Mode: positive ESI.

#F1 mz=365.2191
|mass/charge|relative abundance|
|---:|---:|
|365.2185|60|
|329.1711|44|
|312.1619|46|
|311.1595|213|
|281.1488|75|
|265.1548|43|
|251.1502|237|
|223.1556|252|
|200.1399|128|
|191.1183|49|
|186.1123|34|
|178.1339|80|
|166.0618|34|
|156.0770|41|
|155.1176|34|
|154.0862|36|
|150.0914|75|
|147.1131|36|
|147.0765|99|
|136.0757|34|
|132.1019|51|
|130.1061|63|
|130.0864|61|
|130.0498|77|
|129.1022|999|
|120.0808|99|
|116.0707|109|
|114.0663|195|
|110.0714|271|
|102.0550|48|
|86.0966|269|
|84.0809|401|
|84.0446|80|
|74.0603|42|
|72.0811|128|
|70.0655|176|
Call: Tentatively alanylphenylalanyllysine, CC(N)C(=O)NC(Cc1ccccc1)C(=O)NC(CCCCN)C(=O)O or a related isomer (C18H28N4O4, [M+H]+). Confidence 0.51. Observed at 0.6 min.
Possible structures for C18H28N4O4 [M+H]+ (probability): Ala-Lys-Phe, CC(N)C(=O)NC(CCCCN)C(=O)NC(Cc1ccccc1)C(=O)O (0.05); Lys-Ala-Phe, CC(NC(=O)C(N)CCCCN)C(=O)NC(Cc1ccccc1)C(=O)O (0.05); Phe-Ala-Lys, CC(NC(=O)C(N)Cc1ccccc1)C(=O)NC(CCCCN)C(=O)O (0.04); alanylphenylalanyllysine, CC(N)C(=O)NC(Cc1ccccc1)C(=O)NC(CCCCN)C(=O)O (0.03); not listed (0.83)
Peaks: 365.2185 precursor; 281.1488 C14H21N2O4+ loss of C4H8N2; 265.1548 C14H21N2O3+; 251.1502 C12H19N4O2+; 223.1556 C11H19N4O+; 200.1399 C9H18N3O2+; 191.1183 C11H15N2O+; 178.1339 C10H16N3+; 156.0770 C6H10N3O2+; 150.0914 C9H12NO+; 147.0765 C5H11N2O3+; 132.1019 C6H14NO2+; 130.0864 C6H12NO2+; 130.0498 C5H8NO3+; 120.0808 C8H10N+; 116.0707 C5H10NO2+; 114.0663 C4H8N3O+; 110.0714 C5H8N3+; 102.0550 C4H8NO2+; 86.0966 C5H12N+; 84.0809 C5H10N+; 84.0446 C4H6NO+; 74.0603 C3H8NO+; 72.0811 C4H10N+; 70.0655 C4H8N+

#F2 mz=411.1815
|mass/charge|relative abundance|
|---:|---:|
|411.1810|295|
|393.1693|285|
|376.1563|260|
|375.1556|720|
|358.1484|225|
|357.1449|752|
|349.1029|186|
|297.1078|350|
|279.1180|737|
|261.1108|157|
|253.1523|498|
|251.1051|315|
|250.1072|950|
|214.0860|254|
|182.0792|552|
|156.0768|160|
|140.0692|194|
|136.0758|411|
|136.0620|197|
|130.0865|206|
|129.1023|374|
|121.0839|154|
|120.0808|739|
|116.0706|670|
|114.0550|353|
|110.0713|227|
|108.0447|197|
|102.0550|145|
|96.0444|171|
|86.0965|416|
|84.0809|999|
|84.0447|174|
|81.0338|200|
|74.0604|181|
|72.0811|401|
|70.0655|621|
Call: Low-mass fragments fit 136.0758 C8H10NO+, 130.0865 C6H12NO2+, 120.0808 C8H10N+, 116.0706 C5H10NO2+, 114.0550 C5H8NO2+, 108.0447 C6H6NO+, 102.0550 C4H8NO2+, 86.0965 C5H12N+, 84.0809 C5H10N+, 84.0447 C4H6NO+, 81.0338 C5H5O+, 74.0604 C3H8NO+, 72.0811 C4H10N+, 70.0655 C4H8N+. Possible markers: 136.0758 (tyrosine immonium), 120.0808 (phenylalanine immonium), 86.0965 (leucine or isoleucine immonium). Observed at 0.7 min.

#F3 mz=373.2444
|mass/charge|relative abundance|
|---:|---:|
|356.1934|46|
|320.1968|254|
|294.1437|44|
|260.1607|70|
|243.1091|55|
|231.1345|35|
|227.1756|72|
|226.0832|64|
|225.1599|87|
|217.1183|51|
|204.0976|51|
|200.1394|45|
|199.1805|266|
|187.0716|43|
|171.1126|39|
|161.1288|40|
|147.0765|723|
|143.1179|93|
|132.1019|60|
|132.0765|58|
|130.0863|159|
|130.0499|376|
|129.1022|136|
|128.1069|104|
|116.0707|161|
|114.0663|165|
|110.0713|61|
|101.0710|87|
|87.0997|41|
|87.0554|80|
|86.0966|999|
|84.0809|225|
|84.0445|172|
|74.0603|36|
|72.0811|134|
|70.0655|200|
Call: Tentatively Ile-Ile-Gln, CCC(C)C(N)C(=O)NC(C(=O)NC(CCC(N)=O)C(=O)O)C(C)CC or a related isomer (C17H32N4O5, [M+H]+). Confidence 0.52. Observed at 0.7 min.
Possible structures for C17H32N4O5 [M+H]+ (probability): Ile-Ile-Gln, CCC(C)C(N)C(=O)NC(C(=O)NC(CCC(N)=O)C(=O)O)C(C)CC (0.11); Ile-Leu-Gln, CCC(C)C(N)C(=O)NC(CC(C)C)C(=O)NC(CCC(N)=O)C(=O)O (0.04); Leu-Leu-Gln, CC(C)CC(N)C(=O)NC(CC(C)C)C(=O)NC(CCC(N)=O)C(=O)O (0.03); not listed (0.82)
Peaks: 320.1968 C17H26N3O3+ loss of 2 H2O + NH3; 260.1607 C11H22N3O4+; 243.1091 C9H15N4O4+; 227.1756 C12H23N2O2+; 225.1599 C12H21N2O2+; 217.1183 C9H17N2O4+; 204.0976 C7H14N3O4+; 200.1394 C9H18N3O2+; 199.1805 C11H23N2O+; 187.0716 C7H11N2O4+; 147.0765 C5H11N2O3+; 143.1179 C7H15N2O+; 132.1019 C6H14NO2+; 132.0765 C4H10N3O2+; 130.0863 C6H12NO2+; 130.0499 C5H8NO3+; 128.1069 C7H14NO+; 116.0707 C5H10NO2+; 114.0663 C4H8N3O+; 110.0713 C5H8N3+; 101.0710 C4H9N2O+; 87.0554 C3H7N2O+; 86.0966 C5H12N+; 84.0809 C5H10N+; 84.0445 C4H6NO+; 72.0811 C4H10N+; 70.0655 C4H8N+

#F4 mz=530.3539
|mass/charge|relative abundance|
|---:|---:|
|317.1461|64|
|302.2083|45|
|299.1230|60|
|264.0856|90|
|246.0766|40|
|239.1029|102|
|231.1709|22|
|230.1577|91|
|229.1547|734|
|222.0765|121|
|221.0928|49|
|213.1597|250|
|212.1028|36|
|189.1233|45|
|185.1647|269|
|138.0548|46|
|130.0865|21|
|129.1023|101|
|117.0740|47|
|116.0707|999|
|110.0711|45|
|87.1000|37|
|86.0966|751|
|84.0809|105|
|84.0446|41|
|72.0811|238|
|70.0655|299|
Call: Best ion formula, uncertain: C25H48N5O7+. The call may need more than this one scan. Confidence 0.66. Observed at 0.8 min.
Peaks: 317.1461 C12H21N4O6+; 302.2083 C14H28N3O4+; 299.1230 C13H19N2O6+; 264.0856 C13H14NO5+; 239.1029 C11H15N2O4+; 229.1547 C11H21N2O3+; 221.0928 C11H13N2O3+; 213.1597 C11H21N2O2+; 189.1233 C8H17N2O3+; 185.1647 C10H21N2O+; 138.0548 C7H8NO2+; 116.0707 C5H10NO2+; 110.0711 C5H8N3+; 86.0966 C5H12N+; 84.0809 C5H10N+; 84.0446 C4H6NO+; 72.0811 C4H10N+; 70.0655 C4H8N+

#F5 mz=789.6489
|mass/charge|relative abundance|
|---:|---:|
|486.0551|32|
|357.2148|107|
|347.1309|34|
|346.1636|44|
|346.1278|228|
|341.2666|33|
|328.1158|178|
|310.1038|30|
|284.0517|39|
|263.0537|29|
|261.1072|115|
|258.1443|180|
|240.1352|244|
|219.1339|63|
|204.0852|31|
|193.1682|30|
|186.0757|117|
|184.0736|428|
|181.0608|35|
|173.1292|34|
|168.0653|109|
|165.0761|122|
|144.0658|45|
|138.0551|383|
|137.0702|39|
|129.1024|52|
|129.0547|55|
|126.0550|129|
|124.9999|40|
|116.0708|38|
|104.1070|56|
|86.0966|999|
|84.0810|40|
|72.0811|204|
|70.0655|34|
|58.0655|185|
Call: Ion C44H90N2O7P+, likely [M+NH4]+ of C44H86NO7P; structure open. Confidence 0.74. Observed at 0.9 min.
Peaks: 357.2148 C14H34N2O6P+; 240.1352 C9H23NO4P+; 219.1339 C9H19N2O4+; 184.0736 C5H15NO4P+; 168.0653 C8H10NO3+; 144.0658 C6H10NO3+; 138.0551 C7H8NO2+; 129.0547 C6H9O3+; 126.0550 C6H8NO2+; 124.9999 C2H6O4P+; 104.1070 C5H14NO+; 86.0966 C5H12N+; 72.0811 C4H10N+; 58.0655 C3H8N+

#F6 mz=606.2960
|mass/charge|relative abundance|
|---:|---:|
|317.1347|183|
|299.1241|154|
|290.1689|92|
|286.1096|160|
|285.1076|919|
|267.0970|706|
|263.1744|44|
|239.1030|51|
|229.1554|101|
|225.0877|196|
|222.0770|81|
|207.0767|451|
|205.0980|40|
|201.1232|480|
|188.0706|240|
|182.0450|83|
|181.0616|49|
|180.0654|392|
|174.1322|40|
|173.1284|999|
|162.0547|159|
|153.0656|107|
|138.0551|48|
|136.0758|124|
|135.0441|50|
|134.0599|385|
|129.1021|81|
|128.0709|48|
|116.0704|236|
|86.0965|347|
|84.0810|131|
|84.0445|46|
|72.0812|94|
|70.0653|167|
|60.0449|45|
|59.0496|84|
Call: Low-mass fragments fit 136.0758 C8H10NO+, 116.0704 C5H10NO2+, 86.0965 C5H12N+, 84.0810 C5H10N+, 72.0812 C4H10N+, 70.0653 C4H8N+, 59.0496 C3H7O+. Possible markers: 86.0965 (leucine or isoleucine immonium), 70.0653 (proline immonium). Observed at 1.0 min.

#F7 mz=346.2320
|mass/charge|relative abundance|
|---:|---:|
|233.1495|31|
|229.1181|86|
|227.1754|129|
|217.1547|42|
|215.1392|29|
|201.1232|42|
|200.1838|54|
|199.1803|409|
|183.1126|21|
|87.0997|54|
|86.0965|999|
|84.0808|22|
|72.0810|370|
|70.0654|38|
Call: Ion C16H32N3O5+, likely [M+H]+ of C16H31N3O5; structure open. This scan alone may not settle the call. Confidence 0.87. Observed at 1.4 min.
Peaks: 229.1181 C10H17N2O4+; 227.1754 C12H23N2O2+; 217.1547 C10H21N2O3+; 201.1232 C9H17N2O3+; 199.1803 C11H23N2O+; 86.0965 C5H12N+; 72.0810 C4H10N+

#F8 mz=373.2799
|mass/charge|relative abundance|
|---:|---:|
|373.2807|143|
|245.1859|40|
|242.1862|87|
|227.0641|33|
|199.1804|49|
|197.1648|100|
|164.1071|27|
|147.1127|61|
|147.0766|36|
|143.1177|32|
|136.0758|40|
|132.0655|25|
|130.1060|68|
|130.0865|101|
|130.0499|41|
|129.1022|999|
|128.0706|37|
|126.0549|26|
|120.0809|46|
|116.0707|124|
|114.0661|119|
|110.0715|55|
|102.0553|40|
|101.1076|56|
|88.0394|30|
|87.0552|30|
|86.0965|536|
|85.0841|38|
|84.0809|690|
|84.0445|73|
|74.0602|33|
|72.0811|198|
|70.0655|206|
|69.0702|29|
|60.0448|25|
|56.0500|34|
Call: Tentatively Lys-Ile-Leu, CCC(C)C(NC(=O)C(N)CCCCN)C(=O)NC(CC(C)C)C(=O)O or a related isomer (C18H36N4O4, [M+H]+). Class: Polypeptides. Confidence 0.52. Observed at 1.4 min.
Peaks: 373.2807 precursor; 242.1862 C12H24N3O2+; 199.1804 C11H23N2O+; 197.1648 C11H21N2O+; 147.1127 C6H15N2O2+; 130.0865 C6H12NO2+; 130.0499 C5H8NO3+; 120.0809 C8H10N+; 116.0707 C5H10NO2+; 114.0661 C4H8N3O+; 110.0715 C5H8N3+; 102.0553 C4H8NO2+; 101.1076 C5H13N2+; 86.0965 C5H12N+; 84.0809 C5H10N+; 84.0445 C4H6NO+; 72.0811 C4H10N+; 70.0655 C4H8N+

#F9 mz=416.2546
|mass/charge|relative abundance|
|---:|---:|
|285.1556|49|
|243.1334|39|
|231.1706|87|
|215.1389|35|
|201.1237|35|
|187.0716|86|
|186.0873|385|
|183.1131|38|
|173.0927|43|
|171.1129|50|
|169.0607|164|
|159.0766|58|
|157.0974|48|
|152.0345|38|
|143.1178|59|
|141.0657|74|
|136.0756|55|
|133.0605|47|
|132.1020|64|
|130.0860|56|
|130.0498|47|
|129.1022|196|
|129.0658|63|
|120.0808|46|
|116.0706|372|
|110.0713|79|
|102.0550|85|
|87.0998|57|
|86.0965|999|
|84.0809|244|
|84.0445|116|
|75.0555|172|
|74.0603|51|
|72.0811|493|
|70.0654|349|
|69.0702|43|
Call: Low-mass fragments fit 169.0607 C7H9N2O3+, 159.0766 C6H11N2O3+, 141.0657 C6H9N2O2+, 132.1020 C6H14NO2+, 129.0658 C5H9N2O2+, 116.0706 C5H10NO2+, 102.0550 C4H8NO2+, 86.0965 C5H12N+, 84.0809 C5H10N+, 84.0445 C4H6NO+, 75.0555 C2H7N2O+, 74.0603 C3H8NO+, 72.0811 C4H10N+, 70.0654 C4H8N+. Possible markers: 86.0965 (leucine or isoleucine immonium), 84.0809 (lysine or pipecolate immonium), 70.0654 (proline immonium). Candidate ion formulas, none certain: C23H34N3O4+ 0.28. Observed at 1.8 min.

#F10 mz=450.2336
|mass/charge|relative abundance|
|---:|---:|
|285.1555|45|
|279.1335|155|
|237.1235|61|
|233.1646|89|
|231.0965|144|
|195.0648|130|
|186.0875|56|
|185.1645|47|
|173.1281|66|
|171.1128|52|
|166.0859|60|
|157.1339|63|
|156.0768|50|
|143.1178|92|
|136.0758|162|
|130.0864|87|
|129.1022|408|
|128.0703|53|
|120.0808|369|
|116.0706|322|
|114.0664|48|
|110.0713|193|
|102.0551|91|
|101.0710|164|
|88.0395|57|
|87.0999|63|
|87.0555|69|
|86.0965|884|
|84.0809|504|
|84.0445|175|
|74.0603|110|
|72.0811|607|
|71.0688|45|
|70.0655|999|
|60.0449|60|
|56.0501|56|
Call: Best ion formula, uncertain: C19H33N5NaO6+. This ion alone may not settle the call. Confidence 0.59. Observed at 1.8 min.
Peaks: 285.1555 C12H21N4O4+; 279.1335 C14H19N2O4+; 237.1235 C12H17N2O3+; 233.1646 C14H21N2O+; 186.0875 C7H12N3O3+; 185.1645 C10H21N2O+; 173.1281 C8H17N2O2+; 171.1128 C8H15N2O2+; 166.0859 C9H12NO2+; 157.1339 C8H17N2O+; 156.0768 C6H10N3O2+; 143.1178 C7H15N2O+; 136.0758 C8H10NO+; 130.0864 C6H12NO2+; 128.0703 C6H10NO2+; 120.0808 C8H10N+; 116.0706 C5H10NO2+; 114.0664 C4H8N3O+; 110.0713 C5H8N3+; 102.0551 C4H8NO2+; 101.0710 C4H9N2O+; 88.0395 C3H6NO2+; 87.0555 C3H7N2O+; 86.0965 C5H12N+; 84.0809 C5H10N+; 84.0445 C4H6NO+; 74.0603 C3H8NO+; 72.0811 C4H10N+; 70.0655 C4H8N+; 60.0449 C2H6NO+; 56.0501 C3H6N+

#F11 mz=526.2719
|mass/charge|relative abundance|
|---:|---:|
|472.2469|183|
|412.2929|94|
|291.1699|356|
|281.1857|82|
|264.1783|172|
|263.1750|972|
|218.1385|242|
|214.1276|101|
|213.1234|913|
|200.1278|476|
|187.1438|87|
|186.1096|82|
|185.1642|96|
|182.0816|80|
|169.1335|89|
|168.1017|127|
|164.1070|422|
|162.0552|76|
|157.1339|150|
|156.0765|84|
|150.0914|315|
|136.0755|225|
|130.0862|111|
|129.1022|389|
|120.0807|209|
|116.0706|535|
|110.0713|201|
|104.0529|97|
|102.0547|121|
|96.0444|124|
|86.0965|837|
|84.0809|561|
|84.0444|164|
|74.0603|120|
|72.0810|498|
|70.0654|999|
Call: Low-mass fragments fit 157.1339 C8H17N2O+, 156.0765 C6H10N3O2+, 120.0807 C8H10N+, 116.0706 C5H10NO2+, 102.0547 C4H8NO2+, 86.0965 C5H12N+, 84.0809 C5H10N+, 84.0444 C4H6NO+, 74.0603 C3H8NO+, 72.0810 C4H10N+, 70.0654 C4H8N+. Possible markers: 120.0807 (phenylalanine immonium), 86.0965 (leucine or isoleucine immonium), 84.0809 (lysine or pipecolate immonium). Candidate ion formulas, none certain: C20H40N5O11+ 0.09. Observed at 2.0 min.

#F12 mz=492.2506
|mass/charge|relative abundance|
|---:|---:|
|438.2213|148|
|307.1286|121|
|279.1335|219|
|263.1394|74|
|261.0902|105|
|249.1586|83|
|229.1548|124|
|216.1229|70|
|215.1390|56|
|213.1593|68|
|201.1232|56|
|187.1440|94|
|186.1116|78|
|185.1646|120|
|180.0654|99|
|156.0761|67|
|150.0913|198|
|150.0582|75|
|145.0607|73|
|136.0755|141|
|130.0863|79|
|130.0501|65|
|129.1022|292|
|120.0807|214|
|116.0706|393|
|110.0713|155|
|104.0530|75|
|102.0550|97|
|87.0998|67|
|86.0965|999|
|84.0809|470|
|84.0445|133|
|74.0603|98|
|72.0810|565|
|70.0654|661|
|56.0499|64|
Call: Neutral losses: 3 H2O to 438.2213. Low-mass fragments fit 156.0761 C6H10N3O2+, 145.0607 C5H9N2O3+, 130.0501 C5H8NO3+, 120.0807 C8H10N+, 116.0706 C5H10NO2+, 102.0550 C4H8NO2+, 86.0965 C5H12N+, 84.0809 C5H10N+, 84.0445 C4H6NO+, 74.0603 C3H8NO+, 72.0810 C4H10N+, 70.0654 C4H8N+, 56.0499 C3H6N+. Possible markers: 120.0807 (phenylalanine immonium), 86.0965 (leucine or isoleucine immonium), 84.0809 (lysine or pipecolate immonium). Observed at 2.0 min.

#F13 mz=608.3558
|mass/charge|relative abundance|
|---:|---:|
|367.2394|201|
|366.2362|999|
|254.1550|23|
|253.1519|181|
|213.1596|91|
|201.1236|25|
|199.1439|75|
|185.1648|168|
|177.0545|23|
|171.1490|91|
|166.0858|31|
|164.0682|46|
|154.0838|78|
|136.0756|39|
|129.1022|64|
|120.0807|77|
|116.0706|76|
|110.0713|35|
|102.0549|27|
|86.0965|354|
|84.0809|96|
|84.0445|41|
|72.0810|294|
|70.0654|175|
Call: Low-mass fragments fit 120.0807 C8H10N+, 116.0706 C5H10NO2+, 86.0965 C5H12N+, 84.0809 C5H10N+, 72.0810 C4H10N+, 70.0654 C4H8N+. Possible markers: 86.0965 (leucine or isoleucine immonium), 70.0654 (proline immonium). Observed at 2.3 min.

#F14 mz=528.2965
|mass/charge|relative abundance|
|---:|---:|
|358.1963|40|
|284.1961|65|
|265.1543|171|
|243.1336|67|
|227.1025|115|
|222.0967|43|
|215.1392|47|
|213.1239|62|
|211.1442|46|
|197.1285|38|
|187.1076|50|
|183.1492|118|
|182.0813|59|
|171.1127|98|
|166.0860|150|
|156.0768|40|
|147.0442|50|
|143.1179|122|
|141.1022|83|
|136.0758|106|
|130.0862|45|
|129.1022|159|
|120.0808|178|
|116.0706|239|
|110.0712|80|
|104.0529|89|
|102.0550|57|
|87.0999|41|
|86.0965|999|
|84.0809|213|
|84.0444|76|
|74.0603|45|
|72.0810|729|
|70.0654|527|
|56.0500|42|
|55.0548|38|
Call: Low-mass fragments fit 136.0758 C8H10NO+, 120.0808 C8H10N+, 116.0706 C5H10NO2+, 102.0550 C4H8NO2+, 86.0965 C5H12N+, 84.0809 C5H10N+, 84.0444 C4H6NO+, 72.0810 C4H10N+, 70.0654 C4H8N+. Possible markers: 120.0808 (phenylalanine immonium), 84.0809 (lysine or pipecolate immonium), 70.0654 (proline immonium). Observed at 2.3 min.

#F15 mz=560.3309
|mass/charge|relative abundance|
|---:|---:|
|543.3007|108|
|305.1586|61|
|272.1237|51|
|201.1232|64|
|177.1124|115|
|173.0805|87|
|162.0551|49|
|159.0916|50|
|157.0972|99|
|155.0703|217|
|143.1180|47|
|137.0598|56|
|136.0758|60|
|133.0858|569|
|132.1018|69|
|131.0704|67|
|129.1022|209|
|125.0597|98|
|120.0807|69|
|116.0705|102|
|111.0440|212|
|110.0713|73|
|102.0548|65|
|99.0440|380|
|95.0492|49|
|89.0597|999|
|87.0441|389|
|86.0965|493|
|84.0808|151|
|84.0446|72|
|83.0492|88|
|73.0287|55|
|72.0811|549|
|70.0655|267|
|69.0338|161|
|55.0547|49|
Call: Best ion formula, uncertain: C24H50NO13+. This scan alone may not settle the call. Confidence 0.78. Observed at 2.3 min.
Peaks: 543.3007 C24H47O13+ loss of NH3; 305.1586 C14H25O7+; 177.1124 C8H17O4+; 173.0805 C8H13O4+; 162.0551 C9H8NO2+; 155.0703 C8H11O3+; 137.0598 C8H9O2+; 131.0704 C6H11O3+; 125.0597 C7H9O2+; 111.0440 C6H7O2+; 99.0440 C5H7O2+; 95.0492 C6H7O+; 89.0597 C4H9O2+; 87.0441 C4H7O2+; 83.0492 C5H7O+; 73.0287 C3H5O2+; 69.0338 C4H5O+; 55.0547 C4H7+

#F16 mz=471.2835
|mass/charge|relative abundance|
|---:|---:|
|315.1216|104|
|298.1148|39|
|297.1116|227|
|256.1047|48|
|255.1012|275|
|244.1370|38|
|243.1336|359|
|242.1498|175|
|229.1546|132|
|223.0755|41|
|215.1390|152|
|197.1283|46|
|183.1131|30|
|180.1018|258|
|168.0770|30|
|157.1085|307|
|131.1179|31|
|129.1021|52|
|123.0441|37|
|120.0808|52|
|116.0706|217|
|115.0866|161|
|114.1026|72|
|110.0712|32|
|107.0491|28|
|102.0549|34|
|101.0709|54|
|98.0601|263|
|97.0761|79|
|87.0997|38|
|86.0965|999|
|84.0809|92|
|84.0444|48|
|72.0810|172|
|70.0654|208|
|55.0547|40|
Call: Best ion formula, uncertain: C22H39N4O7+. Confidence 0.62. Observed at 2.5 min.
Peaks: 255.1012 C16H15O3+; 243.1336 C11H19N2O4+; 242.1498 C11H20N3O3+; 229.1546 C11H21N2O3+; 223.0755 C15H11O2+; 215.1390 C10H19N2O3+; 197.1283 C10H17N2O2+; 180.1018 C10H14NO2+; 157.1085 C6H13N4O+; 120.0808 C8H10N+; 116.0706 C5H10NO2+; 115.0866 C5H11N2O+; 114.1026 C5H12N3+; 101.0709 C4H9N2O+; 98.0601 C5H8NO+; 97.0761 C5H9N2+; 86.0965 C5H12N+; 84.0809 C5H10N+; 84.0444 C4H6NO+; 72.0810 C4H10N+; 70.0654 C4H8N+; 55.0547 C4H7+

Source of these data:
Organism or sample type: Mus musculus
Instrument: Q Exactive
Preparation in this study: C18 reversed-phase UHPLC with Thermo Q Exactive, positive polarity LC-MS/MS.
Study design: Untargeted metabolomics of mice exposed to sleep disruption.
Strain: C57BL/6N
Treatment: sleep disruption (group not specified)
Method: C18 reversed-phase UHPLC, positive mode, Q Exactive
Dataset: ONR MouseStudy
